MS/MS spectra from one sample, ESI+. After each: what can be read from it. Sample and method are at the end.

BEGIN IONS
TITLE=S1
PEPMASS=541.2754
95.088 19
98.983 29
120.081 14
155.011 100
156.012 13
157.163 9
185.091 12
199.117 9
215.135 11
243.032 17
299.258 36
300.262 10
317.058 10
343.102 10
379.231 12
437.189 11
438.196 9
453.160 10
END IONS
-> Formula: undetermined. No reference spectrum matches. Observed at 5.9 min.

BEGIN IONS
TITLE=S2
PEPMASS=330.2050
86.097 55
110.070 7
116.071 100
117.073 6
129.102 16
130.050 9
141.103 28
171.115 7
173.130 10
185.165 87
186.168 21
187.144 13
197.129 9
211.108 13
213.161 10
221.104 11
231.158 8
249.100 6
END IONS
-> Likely formula C15H27N3O5 ([M+H]+, ion C15H28N3O5+). A better scan would help confirm this. (p = 0.71). Observed at 1.8 min.
Assigned peaks: m/z 86.097 C5H12N+; m/z 110.070 C5H8N3+; m/z 116.071 C5H10NO2+; m/z 129.102 C6H13N2O+; m/z 130.050 C5H8NO3+; m/z 141.103 C7H13N2O+; m/z 171.115 C13H15+; m/z 173.130 C8H17N2O2+; m/z 185.165 C10H21N2O+; m/z 187.144 C9H19N2O2+; m/z 197.129 C10H17N2O2+; m/z 211.108 C10H15N2O3+; m/z 213.161 C11H21N2O2+; m/z 231.158 C12H23O4+
Chance of each structure for C15H27N3O5 [M+H]+: Ile-Pro-Thr, CCC(C)C(N)C(=O)N1CCCC1C(=O)NC(C(=O)O)C(C)O: 0.26; Leu-Pro-Thr, CC(C)CC(N)C(=O)N1CCCC1C(=O)NC(C(=O)O)C(C)O: 0.11; not listed: 0.63

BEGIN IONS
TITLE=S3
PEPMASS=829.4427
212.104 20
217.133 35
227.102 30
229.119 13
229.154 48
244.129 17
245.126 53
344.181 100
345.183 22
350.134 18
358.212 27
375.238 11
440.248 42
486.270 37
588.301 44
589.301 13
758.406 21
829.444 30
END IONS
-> Likely formula C40H60N8O11 ([M+H]+, ion C40H61N8O11+). Likely class: Polypeptides. (p = 0.90). Observed at 3.6 min.
Assigned peaks: m/z 212.104 C9H14N3O3+; m/z 217.133 C13H17N2O+; m/z 829.444 C40H61N8O11+ (precursor)

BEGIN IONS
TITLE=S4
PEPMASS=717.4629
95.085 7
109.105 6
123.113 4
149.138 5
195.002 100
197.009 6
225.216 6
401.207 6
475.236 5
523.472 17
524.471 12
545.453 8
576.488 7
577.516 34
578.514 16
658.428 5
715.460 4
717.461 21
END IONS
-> Best ion formula, uncertain: C36H71NaO10P+. (p = 0.57). Observed at 8.9 min.
Assigned peaks: m/z 95.085 C7H11+; m/z 195.002 C3H9NaO6P+; m/z 401.207 C18H35NaO6P+; m/z 717.461 C36H71NaO10P+ (precursor)

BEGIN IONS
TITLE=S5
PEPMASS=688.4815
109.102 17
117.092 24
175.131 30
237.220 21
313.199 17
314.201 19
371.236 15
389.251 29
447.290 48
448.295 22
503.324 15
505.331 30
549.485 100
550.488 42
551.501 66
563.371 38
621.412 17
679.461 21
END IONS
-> Low-mass fragments fit 109.102 C8H13+. Formula: undetermined. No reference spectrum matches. Observed at 8.9 min.

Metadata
Source given for the study: environmental samples
Mass spectrometer: maXis
Preparation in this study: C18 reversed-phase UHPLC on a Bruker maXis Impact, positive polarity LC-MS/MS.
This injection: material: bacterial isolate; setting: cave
Project: Cave Bacteria Metabolic Profiling
